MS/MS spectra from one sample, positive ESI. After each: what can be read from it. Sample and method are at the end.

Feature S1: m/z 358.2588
53.0162,7
57.0705,25 = C4H9+
70.0658,9 = C4H8N+
74.0970,100 = C4H12N+
88.0759,29 = C4H10NO+
90.9923,7
102.0915,10 = C5H12NO+
106.0864,12 = C4H12NO2+
188.2167,7
223.8456,13
298.1892,9
340.3580,15
ID: Ion formula probably C19H36NO5+. Retention 576 s.

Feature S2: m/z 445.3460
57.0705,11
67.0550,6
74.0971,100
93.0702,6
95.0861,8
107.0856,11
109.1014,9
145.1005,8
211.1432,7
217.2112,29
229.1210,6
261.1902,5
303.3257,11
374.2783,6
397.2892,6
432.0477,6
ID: By mass alone: 109.1014 C8H13+, 107.0856 C8H11+, 95.0861 C7H11+, 93.0702 C7H9+, 74.0971 C4H12N+, 57.0705 C4H9+. Retention 584 s.

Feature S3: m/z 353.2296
60.9438,5
67.0548,6 = C5H7+
69.0704,7 = C5H9+
81.0705,14 = C6H9+
83.0861,6 = C6H11+
89.9013,6
93.0702,8 = C7H9+
95.0859,22 = C7H11+
107.0861,11 = C8H11+
109.1014,9 = C8H13+
111.0805,6 = C7H11O+
121.1018,12 = C9H13+
133.1009,7 = C10H13+
159.1164,5 = C12H15+
217.1435,34 = C11H21O4+
236.8049,5
303.3222,9
353.2303,100 = precursor
ID: Ion formula probably C18H34NaO5+. Another ion of the same compound would help confirm this. Retention 607 s.

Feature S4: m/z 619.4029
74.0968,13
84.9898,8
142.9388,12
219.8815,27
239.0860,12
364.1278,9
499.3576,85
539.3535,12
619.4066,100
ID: Composition C30H60NaO11+; not identified further. Another ion of the same compound would help confirm this. Retention 612 s.

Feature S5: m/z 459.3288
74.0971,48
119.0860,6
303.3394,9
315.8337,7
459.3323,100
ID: Composition C23H48NaO7+; not identified further. Another ion of the same compound would help confirm this. Retention 615 s.

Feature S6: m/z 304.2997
57.0705,8 = C4H9+
71.0859,3 = C5H11+
80.0501,44 = C5H6N+
85.1014,1
91.0545,1
94.0656,4 = C6H8N+
201.1880,1
220.1695,14
222.2530,1
261.8496,1
262.2162,8
304.2998,100 = precursor
ID: Tentatively Cetylpyridinium, CCCCCCCCCCCCCCCC[n+]1ccccc1 or a related isomer (C21H38N, [M]+). Class: Pyridines and derivatives. Retention 615 s.
Candidates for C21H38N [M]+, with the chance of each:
Cetylpyridinium, CCCCCCCCCCCCCCCC[n+]1ccccc1: 45%
something else: 55%

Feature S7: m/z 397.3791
57.0706,16 = C4H9+
71.0860,11 = C5H11+
74.0971,100 = C4H12N+
81.0705,3
85.1017,7 = C6H13+
89.0603,13
93.0705,3
109.1014,3
121.0651,18 = C8H9O+
133.0862,4
165.0911,5 = C10H13O2+
307.2626,5
ID: Ion formula probably C24H49N2O2+. Another ion of the same compound would help confirm this. Retention 621 s.

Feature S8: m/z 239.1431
57.0704,15 = C4H9+
69.0704,16 = C5H9+
71.0860,10 = C5H11+
81.0703,21 = C6H9+
83.0859,11 = C6H11+
89.0602,83
95.0861,27 = C7H11+
105.0339,98 = C7H5O+
109.1012,15 = C8H13+
133.0650,100 = C9H9O+
133.0861,15
155.0857,19 = C12H11+
161.0957,11 = C11H13O+
169.1008,19 = C13H13+
183.0808,13 = C13H11O+
183.1164,17 = C14H15+
197.1325,23 = C15H17+
239.1429,43 = precursor
ID: C17H19O+; most likely C17H18O as [M+H]+. No structure assigned. Retention 626 s.

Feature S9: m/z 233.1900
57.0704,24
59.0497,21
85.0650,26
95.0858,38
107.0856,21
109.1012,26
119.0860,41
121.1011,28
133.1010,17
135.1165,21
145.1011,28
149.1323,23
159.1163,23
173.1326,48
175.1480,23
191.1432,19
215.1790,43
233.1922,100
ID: Neutral losses: H2O to 215.1790, C3H6 to 191.1432. By mass alone: 173.1326 C13H17+, 145.1011 C11H13+, 121.1011 C9H13+, 119.0860 C9H11+, 109.1012 C8H13+, 107.0856 C8H11+, 95.0858 C7H11+, 85.0650 C5H9O+, 59.0497 C3H7O+, 57.0704 C4H9+. Retention 627 s.

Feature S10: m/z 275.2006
57.0706,8 = C4H9+
81.0701,7 = C6H9+
83.0862,6 = C6H11+
88.0765,7
93.0702,6 = C7H9+
95.0858,10 = C7H11+
107.0850,6 = C8H11+
117.1430,6
121.1014,11 = C9H13+
135.1159,6
159.0804,6 = C11H11O+
193.1234,10 = C12H17O2+
217.1224,13 = C14H17O2+
219.1369,6
232.1457,86 = C15H20O2+•
233.1537,13 = C15H21O2+
257.1913,6 = C18H25O+
275.2006,100 = precursor
ID: Ion formula probably C18H27O2+. Retention 628 s.

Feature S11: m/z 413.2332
57.0706,10 = C4H9+
61.9022,4
63.0573,4
74.0970,50
83.0109,5 = C2H4NaO2+
129.9698,7
188.9827,46 = C4H6NaO5S+
242.0948,80
301.1079,100 = C12H22NaO5S+
413.2330,95 = precursor
ID: C20H38NaO5S+; most likely C20H38O5S as [M+Na]+. No structure assigned. Retention 640 s.
Candidates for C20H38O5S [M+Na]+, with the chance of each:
CCCCC(CC)COC(=O)CS(=O)CC(=O)OCC(CC)CCCC (in silico): 11%
something else: 89%

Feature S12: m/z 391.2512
57.0706,17 = C4H9+
71.0862,21 = C5H11+
88.9697,8 = C2HO2S+
102.1380,3
105.0696,3
120.9971,3
129.9877,3
130.9801,15 = C4H3O3S+
148.9903,100 = C4H5O4S+
167.0011,47 = C4H7O5S+
223.8155,3
264.8147,3
ID: C20H39O5S+; most likely C20H38O5S as [M+H]+. No structure assigned. Retention 640 s.
Candidates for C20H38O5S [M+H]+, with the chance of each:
CCCCC(CC)COC(=O)CS(=O)CC(=O)OCC(CC)CCCC (in silico): 13%
bis(2-ethylhexyl) 2-hydroxysulfanylbutanedioate, CCCCC(CC)COC(=O)CC(SO)C(=O)OCC(CC)CCCC: 4%
something else: 83%

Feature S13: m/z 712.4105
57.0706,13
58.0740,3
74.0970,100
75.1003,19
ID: By mass alone: 74.0970 C4H12N+. Tentative formulas, best first: C33H62NO15+ (48% of fragment height). Retention 645 s.

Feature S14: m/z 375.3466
57.0706,35 = C4H9+
71.0861,27 = C5H11+
74.0972,8
85.1017,15 = C6H13+
89.0603,100
99.1171,5 = C7H15+
133.0860,10
151.0959,10
212.7915,5
303.3349,11
364.7225,6
ID: Tentatively 1-[2-[2-(2-butoxyethoxy)ethoxy]ethoxy]dodecane, CCCCCCCCCCCCOCCOCCOCCOCCCC or a related isomer (C22H46O4, [M+H]+). Class: Organooxygen compounds. Retention 684 s.
Candidates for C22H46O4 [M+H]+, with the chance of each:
1-[2-[2-(2-butoxyethoxy)ethoxy]ethoxy]dodecane, CCCCCCCCCCCCOCCOCCOCCOCCCC: 60%
2-[2-(2-hexadecoxyethoxy)ethoxy]ethanol, CCCCCCCCCCCCCCCCOCCOCCOCCO: 9%
something else: 31%

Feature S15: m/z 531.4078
55.0184,5 = C3H3O+
57.0705,31 = C4H9+
58.9957,3
59.0415,2
69.0704,7 = C5H9+
71.0862,27 = C5H11+
73.0290,27 = C3H5O2+
77.0061,8 = C2H5OS+
82.8898,3
83.0857,2
85.1017,19 = C6H13+
97.1014,4
105.0009,100 = C3H5O2S+
111.1169,3
123.0112,8 = C3H7O3S+
146.0271,2
219.0352,7
278.8246,2
ID: [M+H]+ of C30H58O5S; probably CCCCCCCCCCCCOC(=O)CCSCCC(=O)OCCCCCCC(O)CCCCC or a near isomer. Retention 750 s.
Candidates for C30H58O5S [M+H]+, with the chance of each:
Didodecyl 3,3'-sulphinylbispropionate, CCCCCCCCCCCCOC(=O)CC[S+]([O-])CCC(=O)OCCCCCCCCCCCC: 30%
CCCCCCCCCCCCOC(=O)CCSCCC(=O)OCCCCCCC(O)CCCCC: 5%
CCCCCCCCCCCCOC(=O)CCSCC(O)C(=O)OCCCCCCCCCCCC: 4%
CC(C)CCCCCCCCCOC(=O)CC[S+]([O-])CCC(=O)OCCCCCCCCCC(C)C (in silico): 3%
CCCCCCCCCCCCOC(=O)CCSCCC(=O)OCCCCCCCCCCCCO (in silico): 3%
something else: 55%

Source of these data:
Source given for the study: environmental samples
Instrument: Q Exactive HF
Preparation in this study: Seawater extracted on PPL solid phase cartridges; algal tissue extracts; LC-MS/MS on Q Exactive HF.
Study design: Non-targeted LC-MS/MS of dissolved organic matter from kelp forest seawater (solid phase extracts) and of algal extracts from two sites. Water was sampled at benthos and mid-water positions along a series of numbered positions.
Run details: setting: kelp forest site 2; extract: PPL solid phase extraction; water position: Benthos; material: seawater dissolved organic matter
Title: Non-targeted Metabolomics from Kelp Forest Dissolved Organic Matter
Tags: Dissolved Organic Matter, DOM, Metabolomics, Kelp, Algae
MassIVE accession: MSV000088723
